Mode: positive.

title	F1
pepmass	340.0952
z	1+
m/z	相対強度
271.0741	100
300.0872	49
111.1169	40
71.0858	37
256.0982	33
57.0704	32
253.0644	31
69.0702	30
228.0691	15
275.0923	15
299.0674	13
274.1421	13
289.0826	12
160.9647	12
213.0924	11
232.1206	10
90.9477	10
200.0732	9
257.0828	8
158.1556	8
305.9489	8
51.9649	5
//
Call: By mass alone: 111.1169 C8H15+, 71.0858 C5H11+, 69.0702 C5H9+, 57.0704 C4H9+. Eluted at 4.2 min.

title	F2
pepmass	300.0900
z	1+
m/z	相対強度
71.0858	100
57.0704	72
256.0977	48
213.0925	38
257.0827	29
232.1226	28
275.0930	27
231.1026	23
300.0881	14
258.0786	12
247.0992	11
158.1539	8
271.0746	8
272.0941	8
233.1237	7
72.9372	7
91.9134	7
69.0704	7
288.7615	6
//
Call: Losses from the precursor: C2H2O to 258.0786. By mass alone: 71.0858 C5H11+, 69.0704 C5H9+, 57.0704 C4H9+. Eluted at 4.2 min.

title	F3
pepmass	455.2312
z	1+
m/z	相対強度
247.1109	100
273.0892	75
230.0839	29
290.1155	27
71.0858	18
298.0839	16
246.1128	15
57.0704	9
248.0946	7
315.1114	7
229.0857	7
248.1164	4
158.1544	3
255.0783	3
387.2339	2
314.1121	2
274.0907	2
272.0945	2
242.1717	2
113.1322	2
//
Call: By mass alone: 71.0858 C5H11+, 57.0704 C4H9+. Eluted at 4.2 min.

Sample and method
Sample origin: Rattus
Mass spectrometer: Q Exactive
Study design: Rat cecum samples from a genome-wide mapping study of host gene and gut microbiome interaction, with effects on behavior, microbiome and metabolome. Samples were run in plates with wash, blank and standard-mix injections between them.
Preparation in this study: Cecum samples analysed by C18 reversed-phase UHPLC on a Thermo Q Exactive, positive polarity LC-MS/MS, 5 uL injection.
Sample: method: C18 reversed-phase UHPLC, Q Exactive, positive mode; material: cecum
Data set: SEED - Rat Cecum
Keywords: SEED, CMI, rat, cecum
